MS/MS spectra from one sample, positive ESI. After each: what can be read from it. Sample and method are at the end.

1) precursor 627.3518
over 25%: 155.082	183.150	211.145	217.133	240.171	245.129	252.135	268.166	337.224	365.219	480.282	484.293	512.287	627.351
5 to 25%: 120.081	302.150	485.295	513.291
Likely formula C32H46N6O7 ([M+H]+, ion C32H47N6O7+). Class: Polypeptides. (p = 0.84). RT 219 s.
Possible structures for C32H46N6O7 [M+H]+ (probability): CCC(C)C(NC(=O)C1CCCN1C(=O)CNC(=O)C1CCCN1C(=O)C(N)Cc1ccccc1)C(=O)N1CCCC1C(=O)O (in silico): 0.07; CC(C)CC(NC(=O)C1CCCN1C(=O)CNC(=O)C1CCCN1C(=O)C(N)Cc1ccccc1)C(=O)N1CCCC1C(=O)O (in silico): 0.05; something else: 0.88
Peaks: 120.081 = C8H10N+; 155.082 = C7H11N2O2+; 183.150 = C10H19N2O+; 211.145 = C11H19N2O2+; 217.133 = C13H17N2O+; 240.171 = C12H22N3O2+; 245.129 = C14H17N2O2+; 252.135 = C12H18N3O3+; 268.166 = C13H22N3O3+; 302.150 = C16H20N3O3+; 512.287 = C27H38N5O5+; 627.351 = C32H47N6O7+ (precursor)

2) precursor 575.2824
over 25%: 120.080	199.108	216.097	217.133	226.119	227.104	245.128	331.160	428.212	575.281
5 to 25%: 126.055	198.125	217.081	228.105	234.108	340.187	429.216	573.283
[M+H]+ of C27H38N6O8; probably NC(=O)CCC(NC(=O)C1CCCN1C(=O)C1CCCN1C(=O)C(N)Cc1ccccc1)C(=O)NC(CO)C(=O)O or a near isomer. Class: Polypeptides. (p = 0.73). RT 156 s.
Possible structures for C27H38N6O8 [M+H]+ (probability): NC(=O)CCC(NC(=O)C1CCCN1C(=O)C1CCCN1C(=O)C(N)Cc1ccccc1)C(=O)NC(CO)C(=O)O: 0.73; something else: 0.27
Peaks: 120.080 = C8H10N+; 126.055 = C6H8NO2+; 198.125 = C9H16N3O2+; 199.108 = C9H15N2O3+; 216.097 = C8H14N3O4+; 217.133 = C13H17N2O+; 226.119 = C10H16N3O3+; 234.108 = C8H16N3O5+; 245.128 = C14H17N2O2+; 575.281 = C27H39N6O8+ (precursor)

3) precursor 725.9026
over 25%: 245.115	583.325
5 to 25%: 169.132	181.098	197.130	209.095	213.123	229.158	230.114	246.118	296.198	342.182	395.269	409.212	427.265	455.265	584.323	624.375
Unassigned. RT 250 s.

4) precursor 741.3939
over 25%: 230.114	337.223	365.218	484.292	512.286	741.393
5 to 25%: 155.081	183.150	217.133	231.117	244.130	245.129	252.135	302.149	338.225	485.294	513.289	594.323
Tentatively CCC(C)C(NC(=O)C1CCCN1C(=O)CNC(=O)C1CCCN1C(=O)C(N)Cc1ccccc1)C(=O)N1CCCC1C(=O)NC(CC(N)=O)C(=O)O or a related isomer (C36H52N8O9, [M+H]+). (p = 0.55). RT 207 s.
Possible structures for C36H52N8O9 [M+H]+ (probability): CCC(C)C(NC(=O)C1CCCN1C(=O)CNC(=O)C1CCCN1C(=O)C(N)Cc1ccccc1)C(=O)N1CCCC1C(=O)NC(CC(N)=O)C(=O)O: 0.55; CC(C)CC(NC(=O)C1CCCN1C(=O)CNC(=O)C1CCCN1C(=O)C(N)Cc1ccccc1)C(=O)N1CCCC1C(=O)NC(CC(N)=O)C(=O)O (in silico): 0.03; something else: 0.42
Peaks: 155.081 = C7H11N2O2+; 183.150 = C10H19N2O+; 217.133 = C13H17N2O+; 252.135 = C12H18N3O3+; 741.393 = C36H53N8O9+ (precursor)

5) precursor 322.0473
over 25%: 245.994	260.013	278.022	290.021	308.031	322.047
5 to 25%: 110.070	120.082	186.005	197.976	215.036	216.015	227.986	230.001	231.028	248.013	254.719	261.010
Ranked ion formulas (unconfirmed): C13H12N3O5S+ (97% of fragment height). Mass differences fit CH4O to 290.021. RT 117 s.

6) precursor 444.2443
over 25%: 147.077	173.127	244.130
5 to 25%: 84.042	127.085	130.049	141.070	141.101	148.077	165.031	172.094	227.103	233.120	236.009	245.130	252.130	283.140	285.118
Ion formula probably C19H34N5O7+. A better scan would help confirm this. (p = 0.70). RT 122 s.
Peaks: 130.049 = C5H8NO3+; 141.070 = C11H9+; 147.077 = C5H11N2O3+; 148.077 = C9H10NO+; 165.031 = C7H5N2O3+; 173.127 = C8H17N2O2+; 227.103 = C10H15N2O4+; 244.130 = C10H18N3O4+; 252.130 = C7H18N5O5+; 283.140 = C12H19N4O4+; 285.118 = C11H17N4O5+

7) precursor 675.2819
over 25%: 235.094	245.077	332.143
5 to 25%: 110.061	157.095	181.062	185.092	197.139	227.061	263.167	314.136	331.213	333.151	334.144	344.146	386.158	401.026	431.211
Likely formula C27H42N6O14 ([M+H]+, ion C27H43N6O14+). Class: Polypeptides. A better scan would help confirm this. (p = 0.86). RT 127 s.
Peaks: 110.061 = C6H8NO+; 181.062 = C8H9N2O3+; 185.092 = C8H13N2O3+; 197.139 = C9H17N4O+

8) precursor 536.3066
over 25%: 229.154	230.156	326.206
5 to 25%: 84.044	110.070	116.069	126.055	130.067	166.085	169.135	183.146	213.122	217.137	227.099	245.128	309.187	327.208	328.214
Likely formula C26H41N5O7 ([M+H]+, ion C26H42N5O7+). Class: Polypeptides. A better scan would help confirm this. (p = 0.92). RT 246 s.
Possible structures for C26H41N5O7 [M+H]+ (probability): CCC(C)C(NC(=O)C1CCCN1C(=O)C1CCCN1C(=O)C(NC(=O)C1CCC(=O)N1)C(C)C)C(=O)O (in silico): 0.09; CC(C)CC(NC(=O)C1CCCN1C(=O)C1CCCN1C(=O)C(NC(=O)C1CCC(=O)N1)C(C)C)C(=O)O (in silico): 0.06; something else: 0.85
Peaks: 84.044 = C4H6NO+; 110.070 = C5H8N3+; 126.055 = C6H8NO2+; 130.067 = C9H8N+; 169.135 = C9H17N2O+; 227.099 = C5H15N4O6+; 229.154 = C11H21N2O3+; 245.128 = C14H17N2O2+

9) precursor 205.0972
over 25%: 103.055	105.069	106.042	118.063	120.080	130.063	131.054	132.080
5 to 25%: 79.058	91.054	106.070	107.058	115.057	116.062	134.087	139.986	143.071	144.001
Ion formula C11H13N2O2+; adduct and structure open. RT 119 s.

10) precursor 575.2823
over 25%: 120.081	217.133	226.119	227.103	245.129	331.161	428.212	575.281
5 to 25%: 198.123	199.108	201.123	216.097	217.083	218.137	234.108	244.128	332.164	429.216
[M+H]+ of C27H38N6O8; probably NC(=O)CCC(NC(=O)C1CCCN1C(=O)C1CCCN1C(=O)C(N)Cc1ccccc1)C(=O)NC(CO)C(=O)O or a near isomer. Class: Polypeptides. (p = 0.75). RT 157 s.
Possible structures for C27H38N6O8 [M+H]+ (probability): NC(=O)CCC(NC(=O)C1CCCN1C(=O)C1CCCN1C(=O)C(N)Cc1ccccc1)C(=O)NC(CO)C(=O)O: 0.75; something else: 0.25
Peaks: 120.081 = C8H10N+; 198.123 = C9H16N3O2+; 199.108 = C9H15N2O3+; 201.123 = C9H17N2O3+; 216.097 = C8H14N3O4+; 217.133 = C13H17N2O+; 226.119 = C10H16N3O3+; 234.108 = C8H16N3O5+; 244.128 = C10H18N3O4+; 245.129 = C14H17N2O2+; 575.281 = C27H39N6O8+ (precursor)

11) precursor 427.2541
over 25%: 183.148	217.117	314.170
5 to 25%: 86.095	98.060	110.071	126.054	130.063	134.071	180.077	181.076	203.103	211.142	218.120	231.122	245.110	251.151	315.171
Likely formula C20H34N4O6 ([M+H]+, ion C20H35N4O6+). A better scan would help confirm this. (p = 0.84). RT 115 s.
Peaks: 86.095 = C5H12N+; 98.060 = C5H8NO+; 110.071 = C5H8N3+; 126.054 = C6H8NO2+; 134.071 = C7H8N3+; 180.077 = C8H10N3O2+; 181.076 = C12H9N2+; 183.148 = C10H19N2O+; 203.103 = C8H15N2O4+; 217.117 = C9H17N2O4+; 314.170 = C14H24N3O5+

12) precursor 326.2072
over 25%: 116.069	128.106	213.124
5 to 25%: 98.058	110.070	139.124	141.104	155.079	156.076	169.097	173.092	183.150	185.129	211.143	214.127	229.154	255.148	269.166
Likely formula C16H27N3O4 ([M+H]+, ion C16H28N3O4+). (p = 0.84). RT 153 s.
Possible structures for C16H27N3O4 [M+H]+ (probability): Ile-Pro-Pro, CCC(C)C(N)C(=O)N1CCCC1C(=O)N1CCCC1C(=O)O: 0.30; Leu-Pro-Pro, CC(C)CC(N)C(=O)N1CCCC1C(=O)N1CCCC1C(=O)O: 0.26; something else: 0.44
Peaks: 110.070 = C5H8N3+; 116.069 = C5H10NO2+; 128.106 = C7H14NO+; 139.124 = C8H15N2+; 141.104 = C7H13N2O+; 156.076 = C6H10N3O2+; 169.097 = C8H13N2O2+; 173.092 = C7H13N2O3+; 183.150 = C10H19N2O+; 185.129 = C9H17N2O2+; 211.143 = C11H19N2O2+; 213.124 = C10H17N2O3+; 229.154 = C11H21N2O3+; 255.148 = C16H19N2O+

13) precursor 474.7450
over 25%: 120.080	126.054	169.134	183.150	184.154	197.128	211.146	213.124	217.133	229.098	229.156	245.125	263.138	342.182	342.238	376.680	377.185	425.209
Not annotated. RT 222 s.

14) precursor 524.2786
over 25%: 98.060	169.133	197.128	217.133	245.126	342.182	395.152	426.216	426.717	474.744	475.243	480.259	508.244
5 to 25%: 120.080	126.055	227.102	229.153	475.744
Unassigned. RT 239 s.

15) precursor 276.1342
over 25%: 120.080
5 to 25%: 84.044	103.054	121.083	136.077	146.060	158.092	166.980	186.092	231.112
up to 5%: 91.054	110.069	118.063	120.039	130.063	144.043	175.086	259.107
Tentatively Cyclo(S-Phe-S-Gln), NC(=O)CCC1NC(=O)C(Cc2ccccc2)NC1=O or a related isomer (C14H17N3O3, [M+H]+). Class: Carboxylic acids and derivatives. (p = 0.62). RT 112 s.
Possible structures for C14H17N3O3 [M+H]+ (probability): Cyclo(S-Phe-S-Gln), NC(=O)CCC1NC(=O)C(Cc2ccccc2)NC1=O: 0.62; something else: 0.38
Peaks: 84.044 = C4H6NO+; 91.054 = C7H7+; 103.054 = C8H7+; 120.080 = C8H10N+; 136.077 = C8H10NO+; 146.060 = C9H8NO+; 158.092 = C6H12N3O2+; 175.086 = C10H11N2O+; 186.092 = C12H12NO+; 231.112 = C13H15N2O2+; 259.107 = C14H15N2O3+

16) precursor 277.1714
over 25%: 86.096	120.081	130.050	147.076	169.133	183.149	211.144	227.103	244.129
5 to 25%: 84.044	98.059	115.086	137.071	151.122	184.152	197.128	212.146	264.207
Small ions: 115.086 C5H11N2O+, 86.096 C5H12N+. RT 179 s.

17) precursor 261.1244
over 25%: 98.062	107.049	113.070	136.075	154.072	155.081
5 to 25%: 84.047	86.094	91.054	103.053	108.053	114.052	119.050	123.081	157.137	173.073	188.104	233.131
Tentatively cyclo(tyrosyl-prolyl), O=C1NC(Cc2ccc(O)cc2)C(=O)N2CCCC12 or a related isomer (C14H16N2O3, [M+H]+). Class: Carboxylic acids and derivatives. (p = 0.57). RT 141 s.
Possible structures for C14H16N2O3 [M+H]+ (probability): cyclo(tyrosyl-prolyl), O=C1NC(Cc2ccc(O)cc2)C(=O)N2CCCC12: 0.57; something else: 0.43
Peaks: 91.054 = C7H7+; 98.062 = C5H8NO+; 103.053 = C8H7+; 107.049 = C7H7O+; 113.070 = C5H9N2O+; 119.050 = C8H7O+; 123.081 = C8H11O+; 136.075 = C8H10NO+; 155.081 = C7H11N2O2+; 173.073 = C10H9N2O+; 233.131 = C13H17N2O2+

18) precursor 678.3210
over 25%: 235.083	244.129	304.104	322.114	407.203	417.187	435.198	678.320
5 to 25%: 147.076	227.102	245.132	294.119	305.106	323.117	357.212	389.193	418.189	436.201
Ion formula probably C29H44N9O10+. (p = 0.61). RT 155 s.
Peaks: 147.076 = C5H11N2O3+; 678.320 = C29H44N9O10+ (precursor)

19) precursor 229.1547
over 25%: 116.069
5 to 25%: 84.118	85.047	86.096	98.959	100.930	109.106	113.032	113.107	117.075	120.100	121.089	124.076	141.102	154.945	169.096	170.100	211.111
Likely formula C11H20N2O3 ([M+H]+, ion C11H21N2O3+). Class: Carboxylic acids and derivatives. (p = 0.73). RT 112 s.
Peaks: 86.096 = C5H12N+; 113.107 = C6H13N2+; 116.069 = C5H10NO2+; 120.100 = C5H14NO2+; 124.076 = C7H10NO+; 141.102 = C7H13N2O+; 169.096 = C8H13N2O2+

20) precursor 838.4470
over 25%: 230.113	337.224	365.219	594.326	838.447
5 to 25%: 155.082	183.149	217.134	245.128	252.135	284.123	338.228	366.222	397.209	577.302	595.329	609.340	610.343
Tentatively CCC(C)C(NC(=O)C1CCCN1C(=O)CNC(=O)C1CCCN1C(=O)C(Cc1ccccc1)NC(=O)C1CCCN1)C(=O)N1CCCC1C(=O)NC(CC(N)=O)C(=O)O or a related isomer (C41H59N9O10, [M+H]+). Class: Peptidomimetics. (p = 0.51). RT 220 s.
Possible structures for C41H59N9O10 [M+H]+ (probability): CCC(C)C(NC(=O)C1CCCN1C(=O)CNC(=O)C1CCCN1C(=O)C(Cc1ccccc1)NC(=O)C1CCCN1)C(=O)N1CCCC1C(=O)NC(CC(N)=O)C(=O)O: 0.51; CC(C)CC(NC(=O)C1CCCN1C(=O)CNC(=O)C1CCCN1C(=O)C(Cc1ccccc1)NC(=O)C1CCCN1)C(=O)N1CCCC1C(=O)NC(CC(N)=O)C(=O)O (in silico): 0.05; something else: 0.44
Peaks: 155.082 = C7H11N2O2+; 183.149 = C10H19N2O+; 217.134 = C13H17N2O+; 838.447 = C41H60N9O10+ (precursor)

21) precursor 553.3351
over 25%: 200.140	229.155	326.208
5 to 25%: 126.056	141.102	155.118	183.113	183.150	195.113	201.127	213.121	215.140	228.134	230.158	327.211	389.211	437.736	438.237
Tentatively CCC(C)C(NC(=O)C(N)CC(N)=O)C(=O)N1CCCC1C(=O)N1CCCC1C(=O)NC(CC(C)C)C(=O)O or a related isomer (C26H44N6O7, [M+H]+). Class: Polypeptides. A better scan would help confirm this. (p = 0.52). RT 220 s.
Possible structures for C26H44N6O7 [M+H]+ (probability): CCC(C)C(NC(=O)C(N)CC(N)=O)C(=O)N1CCCC1C(=O)N1CCCC1C(=O)NC(CC(C)C)C(=O)O: 0.28; CCC(C)C(NC(=O)C1CCCN1C(=O)C1CCCN1C(=O)C(NC(=O)C(N)CC(N)=O)C(C)CC)C(=O)O (in silico): 0.08; something else: 0.64
Peaks: 126.056 = C6H8NO2+; 141.102 = C7H13N2O+; 155.118 = C8H15N2O+; 183.113 = C9H15N2O2+; 183.150 = C10H19N2O+; 195.113 = C10H15N2O2+; 200.140 = C9H18N3O2+; 201.127 = C14H17O+; 215.140 = C10H19N2O3+; 228.134 = C10H18N3O3+; 229.155 = C11H21N2O3+; 326.208 = C16H28N3O4+

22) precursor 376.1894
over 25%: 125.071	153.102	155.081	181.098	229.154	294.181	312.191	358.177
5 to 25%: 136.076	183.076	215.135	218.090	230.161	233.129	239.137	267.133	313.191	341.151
Likely formula C19H25N3O5 ([M+H]+, ion C19H26N3O5+). A better scan would help confirm this. (p = 0.81). RT 112 s.
Possible structures for C19H25N3O5 [M+H]+ (probability): Pro-Tyr-Pro, O=C(NC(Cc1ccc(O)cc1)C(=O)N1CCCC1C(=O)O)C1CCCN1: 0.45; Tyr-Pro-Pro, NC(Cc1ccc(O)cc1)C(=O)N1CCCC1C(=O)N1CCCC1C(=O)O: 0.06; something else: 0.49
Peaks: 125.071 = C6H9N2O+; 136.076 = C8H10NO+; 153.102 = C8H13N2O+; 155.081 = C7H11N2O2+; 181.098 = C9H13N2O2+; 183.076 = C8H11N2O3+; 229.154 = C11H21N2O3+; 233.129 = C13H17N2O2+; 239.137 = C12H19N2O3+; 267.133 = C13H19N2O4+; 294.181 = C15H24N3O3+; 341.151 = C19H21N2O4+; 358.177 = C19H24N3O4+

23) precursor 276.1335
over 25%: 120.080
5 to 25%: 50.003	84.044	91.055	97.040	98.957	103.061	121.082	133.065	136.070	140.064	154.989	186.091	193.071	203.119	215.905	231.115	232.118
Ion formula probably C14H18N3O3+. A better scan would help confirm this. (p = 0.71). RT 116 s.
Possible structures for C14H17N3O3 [M+H]+ (probability): Alanyl-tryptophan, CC(N)C(=O)NC(Cc1c[nH]c2ccccc12)C(=O)O: 0.24; something else: 0.76
Peaks: 50.003 = C3N+; 84.044 = C4H6NO+; 91.055 = C7H7+; 97.040 = C4H5N2O+; 120.080 = C8H10N+; 133.065 = C9H9O+; 136.070 = C3H10N3O3+; 186.091 = C12H12NO+; 203.119 = C12H15N2O+; 231.115 = C13H15N2O2+

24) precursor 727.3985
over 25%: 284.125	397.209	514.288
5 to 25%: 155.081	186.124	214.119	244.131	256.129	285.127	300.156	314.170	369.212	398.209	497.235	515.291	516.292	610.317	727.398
Ion formula probably C32H55N8O11+. (p = 0.88). RT 200 s.
Peaks: 155.081 = C7H11N2O2+; 186.124 = C8H16N3O2+; 214.119 = C9H16N3O3+; 727.398 = C32H55N8O11+ (precursor)

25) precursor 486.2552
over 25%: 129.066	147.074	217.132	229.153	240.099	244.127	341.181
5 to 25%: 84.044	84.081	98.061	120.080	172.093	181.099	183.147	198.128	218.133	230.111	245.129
Likely formula C21H35N5O8 ([M+H]+, ion C21H36N5O8+). A better scan would help confirm this. (p = 0.89). RT 139 s.
Peaks: 84.044 = C4H6NO+; 84.081 = C5H10N+; 98.061 = C5H8NO+; 120.080 = C8H10N+; 129.066 = C5H9N2O2+; 181.099 = C9H13N2O2+; 198.128 = C14H16N+; 217.132 = C13H17N2O+; 229.153 = C11H21N2O3+; 240.099 = C10H14N3O4+; 341.181 = C15H25N4O5+

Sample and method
Source given for the study: environmental samples
Acquired on: maXis
Preparation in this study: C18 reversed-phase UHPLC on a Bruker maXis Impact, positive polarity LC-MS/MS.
Setting: cave
Material: bacterial isolate
Dataset: Cave Bacteria Metabolic Profiling
Tags: Cave Bacteria
Repository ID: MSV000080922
